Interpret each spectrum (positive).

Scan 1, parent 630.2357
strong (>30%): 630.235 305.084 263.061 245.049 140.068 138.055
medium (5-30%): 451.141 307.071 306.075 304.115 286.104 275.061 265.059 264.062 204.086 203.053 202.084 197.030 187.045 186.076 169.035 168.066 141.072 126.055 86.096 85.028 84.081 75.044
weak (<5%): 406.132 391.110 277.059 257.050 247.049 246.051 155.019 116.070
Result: Ion C26H41NNaO15+, likely [M+Na]+ of C26H41NO15; structure open. Class: Organooxygen compounds. This ion alone may not settle the call. (p = 0.84). RT = 19 s.
Assigned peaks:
75.044 C3H7O2+
84.081 C5H10N+
85.028 C4H5O2+
86.096 C5H12N+
116.070 C5H10NO2+
126.055 C6H8NO2+
138.055 C7H8NO2+
140.068 C5H11NNaO2+
155.019 C3H7O7+
168.066 C8H10NO3+
169.035 C4H9O7+
186.076 C8H12NO4+
187.045 C4H11O8+
197.030 C5H9O8+
202.084 C10H13NNaO2+
203.053 C6H12NaO6+
204.086 C8H14NO5+
257.050 C7H13O10+
263.061 C6H15O11+
265.059 C12H11NO6+•
275.061 C7H15O11+
286.104 C14H17NNaO4+
304.115 C14H19NNaO5+
305.084 C10H18NaO9+
306.075 C18H12NO4+
406.132 C14H25NNaO11+
451.141 C16H28NaO13+
630.235 precursor

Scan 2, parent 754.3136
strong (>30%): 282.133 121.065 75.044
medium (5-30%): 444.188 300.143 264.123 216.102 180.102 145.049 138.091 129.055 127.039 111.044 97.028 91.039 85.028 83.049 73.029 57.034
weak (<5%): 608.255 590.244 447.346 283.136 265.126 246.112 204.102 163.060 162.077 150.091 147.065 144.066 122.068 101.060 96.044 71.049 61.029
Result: Fragments with one fitting formula: 145.049 C6H9O4+, 138.091 C8H12NO+, 129.055 C6H9O3+, 127.039 C6H7O3+, 121.065 C8H9O+, 111.044 C6H7O2+, 97.028 C5H5O2+, 91.039 C3H7O3+, 85.028 C4H5O2+, 83.049 C5H7O+, 75.044 C3H7O2+, 73.029 C3H5O2+, 57.034 C3H5O+. Ranked ion formulas (unconfirmed): C32H52NO19+ (100% of fragment height). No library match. RT = 26 s

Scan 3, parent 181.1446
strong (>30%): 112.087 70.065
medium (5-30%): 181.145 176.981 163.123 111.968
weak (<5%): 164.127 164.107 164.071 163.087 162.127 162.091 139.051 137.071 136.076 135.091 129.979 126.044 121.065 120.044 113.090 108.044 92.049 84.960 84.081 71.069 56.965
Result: Best ion formula, uncertain: C9H17N4+. This spectrum alone may not be enough to confirm it. (p = 0.84). RT = 35 s.
Assigned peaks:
70.065 C4H8N+
112.087 C5H10N3+ (C4H7N lost)
181.145 precursor

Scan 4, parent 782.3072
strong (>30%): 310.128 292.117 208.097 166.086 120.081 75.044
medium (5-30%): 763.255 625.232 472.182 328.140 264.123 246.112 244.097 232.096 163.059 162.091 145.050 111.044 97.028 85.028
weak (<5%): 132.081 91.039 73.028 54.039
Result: Fragments with one fitting formula: 145.050 C6H9O4+, 120.081 C8H10N+, 111.044 C6H7O2+, 85.028 C4H5O2+, 75.044 C3H7O2+. Possible markers: 120.081 (phenylalanine immonium). No formula scored well. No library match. RT = 54 s

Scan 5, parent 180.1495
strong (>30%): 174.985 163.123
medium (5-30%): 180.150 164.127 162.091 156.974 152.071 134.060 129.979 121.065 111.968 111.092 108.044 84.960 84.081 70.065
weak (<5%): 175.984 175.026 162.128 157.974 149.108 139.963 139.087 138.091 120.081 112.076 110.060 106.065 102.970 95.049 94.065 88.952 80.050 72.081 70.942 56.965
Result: Ion C10H18N3+, likely [M+H]+ of C10H17N3; structure open. RT = 56 s

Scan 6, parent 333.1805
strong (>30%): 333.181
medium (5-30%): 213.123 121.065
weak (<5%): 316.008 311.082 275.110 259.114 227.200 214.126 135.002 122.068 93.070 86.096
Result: Best ion formula, uncertain: C18H25N2O4+. (p = 0.60). RT = 62 s.
Assigned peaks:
93.070 C7H9+
121.065 C8H9O+
213.123 C10H17N2O3+
333.181 precursor

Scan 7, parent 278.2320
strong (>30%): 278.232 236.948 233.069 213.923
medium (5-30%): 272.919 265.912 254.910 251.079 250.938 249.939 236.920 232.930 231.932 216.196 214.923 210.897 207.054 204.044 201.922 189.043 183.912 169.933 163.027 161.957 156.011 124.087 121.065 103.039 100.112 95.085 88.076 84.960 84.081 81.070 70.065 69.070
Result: Fragments with one fitting formula: 124.087 C6H10N3+, 100.112 C6H14N+, 88.076 C4H10NO+, 70.065 C4H8N+, 69.070 C5H9+. No formula scored well. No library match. RT = 99 s

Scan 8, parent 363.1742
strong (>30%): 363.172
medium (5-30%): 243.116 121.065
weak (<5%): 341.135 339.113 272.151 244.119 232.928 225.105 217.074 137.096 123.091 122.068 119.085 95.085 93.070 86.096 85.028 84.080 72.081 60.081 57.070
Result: Fragments with one fitting formula: 123.091 C7H11N2+, 121.065 C8H9O+, 119.085 C9H11+, 93.070 C7H9+, 85.028 C4H5O2+. Possible markers: 85.028 (the acylcarnitine marker). Ranked ion formulas (unconfirmed): C19H27N2O3S+ (85% of fragment height). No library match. RT = 150 s

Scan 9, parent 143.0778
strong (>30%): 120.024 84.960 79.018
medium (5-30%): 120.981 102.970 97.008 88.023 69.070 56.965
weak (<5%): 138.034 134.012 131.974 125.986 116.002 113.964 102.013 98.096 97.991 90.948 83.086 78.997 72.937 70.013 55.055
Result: Fragments with one fitting formula: 69.070 C5H9+. No formula scored well. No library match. RT = 183 s

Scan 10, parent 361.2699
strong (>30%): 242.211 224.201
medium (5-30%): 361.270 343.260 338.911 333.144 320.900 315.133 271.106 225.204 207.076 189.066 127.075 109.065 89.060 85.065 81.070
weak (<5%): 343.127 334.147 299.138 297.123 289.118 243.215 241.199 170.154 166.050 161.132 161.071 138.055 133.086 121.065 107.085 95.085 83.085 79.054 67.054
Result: Ranked ion formulas (unconfirmed): C18H37N2O5+ (61% of fragment height). Top candidate: [M+H]+ of C18H36N2O5. If C18H37N2O5+: peaks explained: 343.260 C18H35N2O4+, 242.211 C14H28NO2+, 224.201 C14H26NO+, 170.154 C10H20NO+, 127.075 C7H11O2+, 109.065 C7H9O+, 85.065 C5H9O+, 81.070 C6H9+, 79.054 C6H7+. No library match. RT = 205 s

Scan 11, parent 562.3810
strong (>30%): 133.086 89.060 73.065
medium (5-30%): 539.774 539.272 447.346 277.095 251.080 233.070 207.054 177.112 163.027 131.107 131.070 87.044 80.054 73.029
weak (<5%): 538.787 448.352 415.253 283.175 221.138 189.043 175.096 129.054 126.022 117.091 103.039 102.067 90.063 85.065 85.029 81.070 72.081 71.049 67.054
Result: Best ion formula, uncertain: C25H56NO12+. (p = 0.51). RT = 216 s.
Assigned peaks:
73.029 C3H5O2+
73.065 C4H9O+
85.029 C4H5O2+
87.044 C4H7O2+
89.060 C4H9O2+
129.054 C6H9O3+
131.070 C6H11O3+
131.107 C7H15O2+
177.112 C8H17O4+
221.138 C10H21O5+

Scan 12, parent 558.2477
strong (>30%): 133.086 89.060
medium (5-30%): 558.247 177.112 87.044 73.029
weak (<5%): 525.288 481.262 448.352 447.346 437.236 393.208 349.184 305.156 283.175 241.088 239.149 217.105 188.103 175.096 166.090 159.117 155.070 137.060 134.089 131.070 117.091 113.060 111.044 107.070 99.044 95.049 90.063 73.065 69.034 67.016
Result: Ranked ion formulas (unconfirmed): C33H36NO7+ (83% of fragment height). Top candidate: [M+H]+ of C33H35NO7. If C33H36NO7+: fragments: 131.070 C6H11O3+, 87.044 C4H7O2+, 73.029 C3H5O2+. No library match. RT = 224 s

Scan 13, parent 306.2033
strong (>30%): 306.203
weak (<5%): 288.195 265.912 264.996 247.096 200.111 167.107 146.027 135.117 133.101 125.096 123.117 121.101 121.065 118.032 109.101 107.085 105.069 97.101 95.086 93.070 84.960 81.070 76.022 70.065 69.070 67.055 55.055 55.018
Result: Fragments with one fitting formula: 135.117 C10H15+, 125.096 C8H13O+, 123.117 C9H15+, 121.101 C9H13+, 109.101 C8H13+, 107.085 C8H11+, 105.069 C8H9+, 97.101 C7H13+, 95.086 C7H11+, 93.070 C7H9+, 81.070 C6H9+, 70.065 C4H8N+, 69.070 C5H9+, 67.055 C5H7+, 55.055 C4H7+, 55.018 C3H3O+. Possible markers: 70.065 (proline immonium). No formula scored well. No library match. RT = 232 s

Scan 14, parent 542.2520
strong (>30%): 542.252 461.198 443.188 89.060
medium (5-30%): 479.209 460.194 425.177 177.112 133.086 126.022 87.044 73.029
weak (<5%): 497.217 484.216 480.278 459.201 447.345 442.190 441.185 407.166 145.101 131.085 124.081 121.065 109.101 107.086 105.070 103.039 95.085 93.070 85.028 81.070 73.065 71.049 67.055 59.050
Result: Fragments with one fitting formula: 121.065 C8H9O+, 105.070 C8H9+, 95.085 C7H11+, 89.060 C4H9O2+, 87.044 C4H7O2+, 81.070 C6H9+, 73.029 C3H5O2+. Possible markers: 89.060 (polyethylene glycol unit). Ranked ion formulas (unconfirmed): C25H40N3O8S+ (85% of fragment height). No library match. RT = 246 s

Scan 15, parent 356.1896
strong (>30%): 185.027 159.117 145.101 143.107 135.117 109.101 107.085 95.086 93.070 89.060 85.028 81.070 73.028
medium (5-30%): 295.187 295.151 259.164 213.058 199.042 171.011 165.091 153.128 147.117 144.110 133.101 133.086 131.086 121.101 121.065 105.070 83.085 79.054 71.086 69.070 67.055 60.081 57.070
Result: Fragments with one fitting formula: 159.117 C12H15+, 153.128 C10H17O+, 147.117 C11H15+, 145.101 C11H13+, 143.107 C8H15O2+, 135.117 C10H15+, 131.086 C10H11+, 121.101 C9H13+, 121.065 C8H9O+, 109.101 C8H13+, 107.085 C8H11+, 105.070 C8H9+, 95.086 C7H11+, 93.070 C7H9+, 89.060 C4H9O2+, 85.028 C4H5O2+, 83.085 C6H11+, 81.070 C6H9+, 79.054 C6H7+, 73.028 C3H5O2+, 71.086 C5H11+, 69.070 C5H9+, 67.055 C5H7+, 60.081 C3H10N+, 57.070 C4H9+. Possible markers: 89.060 (polyethylene glycol unit), 85.028 (the acylcarnitine marker). Ranked ion formulas (unconfirmed): C18H30NO4S+ (88% of fragment height). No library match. RT = 252 s

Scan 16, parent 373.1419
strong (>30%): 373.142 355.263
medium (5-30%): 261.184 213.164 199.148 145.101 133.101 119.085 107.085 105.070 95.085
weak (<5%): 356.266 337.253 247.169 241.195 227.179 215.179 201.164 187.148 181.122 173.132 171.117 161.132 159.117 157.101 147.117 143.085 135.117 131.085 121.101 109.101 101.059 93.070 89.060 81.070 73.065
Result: Fragments with one fitting formula: 159.117 C12H15+, 147.117 C11H15+, 145.101 C11H13+, 121.101 C9H13+, 119.085 C9H11+, 107.085 C8H11+, 105.070 C8H9+, 95.085 C7H11+, 81.070 C6H9+. No formula scored well. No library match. RT = 256 s

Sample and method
Sample origin: Homo sapiens
MS platform: Q Exactive
Study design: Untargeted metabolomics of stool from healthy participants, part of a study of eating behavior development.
Clinical group: healthy
Extract: ethanol-water (9:1)
Material: stool
Method: C18 RP-UHPLC, Q Exactive, positive mode
Dataset: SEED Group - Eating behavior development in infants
